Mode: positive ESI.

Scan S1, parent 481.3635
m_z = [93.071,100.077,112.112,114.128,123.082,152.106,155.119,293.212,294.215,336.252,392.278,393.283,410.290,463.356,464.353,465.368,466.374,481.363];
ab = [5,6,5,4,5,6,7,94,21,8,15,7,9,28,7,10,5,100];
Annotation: Tentative composition C27H49N2O5+. (p = 0.73). Observed at 282 s.
Assigned peaks: 481.363 = C27H49N2O5+ (precursor) | 463.356 = C27H47N2O4+ loss of H2O | 410.290 = C23H40NO5+ loss of C4H9N | 392.278 = C23H38NO4+ loss of C4H11NO | 336.252 = C20H34NO3+ | 155.119 = C8H15N2O+ | 152.106 = C9H14NO+ | 123.082 = C8H11O+ | 114.128 = C7H16N+ | 112.112 = C7H14N+ | 100.077 = C5H10NO+ | 93.071 = C7H9+

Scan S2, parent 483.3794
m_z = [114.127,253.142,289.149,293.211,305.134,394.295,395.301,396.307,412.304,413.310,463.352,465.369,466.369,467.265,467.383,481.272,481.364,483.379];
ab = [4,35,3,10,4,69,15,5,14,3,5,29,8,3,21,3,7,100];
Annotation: Losses from the precursor: H2O to 465.369. Tentative formulas, best first: C27H51N2O5+, score 0.77. If right, neutral C27H50N2O5, [M+H]+. Assuming C27H51N2O5+: main product ions: 465.369 C27H49N2O4+, 412.304 C23H42NO5+, 394.295 C23H40NO4+, 253.142 C14H21O4+, 114.127 C7H16N+. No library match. Observed at 286 s.

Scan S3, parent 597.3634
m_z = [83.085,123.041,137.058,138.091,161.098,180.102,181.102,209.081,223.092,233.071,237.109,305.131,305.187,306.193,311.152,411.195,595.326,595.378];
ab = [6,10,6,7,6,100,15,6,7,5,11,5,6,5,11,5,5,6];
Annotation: Tentatively Stercobilinogen, CCC1C(=O)NC(Cc2[nH]c(Cc3[nH]c(CC4NC(=O)C(C)C4CC)c(C)c3CCC(=O)O)c(CCC(=O)O)c2C)C1C (C33H48N4O6, [M+H]+). (p = 0.59). Observed at 322 s.
Assigned peaks: 411.195 = C23H27N2O5+ | 306.193 = C14H28NO6+ | 223.092 = C7H15N2O6+ | 209.081 = C11H13O4+ | 181.102 = C14H13+ | 180.102 = C10H14NO2+ | 161.098 = C11H13O+ | 137.058 = C3H9N2O4+ | 83.085 = C6H11+

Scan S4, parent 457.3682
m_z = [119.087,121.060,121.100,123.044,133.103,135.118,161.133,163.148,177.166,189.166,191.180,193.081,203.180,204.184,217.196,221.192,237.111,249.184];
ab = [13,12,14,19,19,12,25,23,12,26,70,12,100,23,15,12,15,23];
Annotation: Tentatively Oleanolic acid, CC1(C)CCC2(C(=O)O)CCC3(C)C(=CCC4C5(C)CCC(O)C(C)(C)C5CCC43C)C2C1 or a related isomer (C30H48O3, [M+H]+). Class: Prenol lipids. (p = 0.65). Observed at 455 s.
Assigned peaks: 249.184 = C16H25O2+ | 221.192 = C15H25O+ | 217.196 = C16H25+ | 203.180 = C15H23+ | 191.180 = C14H23+ | 189.166 = C14H21+ | 177.166 = C13H21+ | 163.148 = C12H19+ | 161.133 = C12H17+ | 135.118 = C10H15+ | 133.103 = C10H13+ | 121.100 = C9H13+ | 119.087 = C9H11+
Structure candidates for C30H48O3 [M+H]+, most likely first: Oleanolic acid, CC1(C)CCC2(C(=O)O)CCC3(C)C(=CCC4C5(C)CCC(O)C(C)(C)C5CCC43C)C2C1: 20% | Ursolic acid, CC1CCC2(C(=O)O)CCC3(C)C(=CCC4C5(C)CCC(O)C(C)(C)C5CCC43C)C2C1C: 12% | Katonic acid, CC1(C(=O)O)CCC2(C)CCC3(C)C(=CCC4C5(C)CCC(O)C(C)(C)C5CCC43C)C2C1: 7% | Ursolic acid (Malol), CC1CC(C(=O)O)C2CCC3(C)C(=CCC4C5(C)CCC(O)C(C)(C)C5CCC43C)C2C1C: 5% | Oleanolic Acid (Caryophyllin), CC1(C)CC(C(=O)O)C2CCC3(C)C(=CCC4C5(C)CCC(O)C(C)(C)C5CCC43C)C2C1: 5% | something else: 51%

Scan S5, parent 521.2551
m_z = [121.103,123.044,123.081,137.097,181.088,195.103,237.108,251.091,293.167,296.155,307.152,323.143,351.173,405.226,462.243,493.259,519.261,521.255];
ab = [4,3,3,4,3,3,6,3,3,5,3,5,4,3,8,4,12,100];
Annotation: Losses from the precursor: CO to 493.259. Fragments with one fitting formula: 121.103 C9H13+. No confident formula. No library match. Observed at 481 s.

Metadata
Organism or sample type: Ceratotherium simum simum
MS platform: maXis
Study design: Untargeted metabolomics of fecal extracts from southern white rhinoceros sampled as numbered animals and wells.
Preparation in this study: Fecal extracts from a standard methanol extraction; C18 reversed-phase UHPLC with positive-mode LC-MS/MS on a Bruker maXis Impact.
Material: feces
Method: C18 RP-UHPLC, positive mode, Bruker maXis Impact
Extract: methanol
Dataset: SD Zoo - TheWilds - Maxis
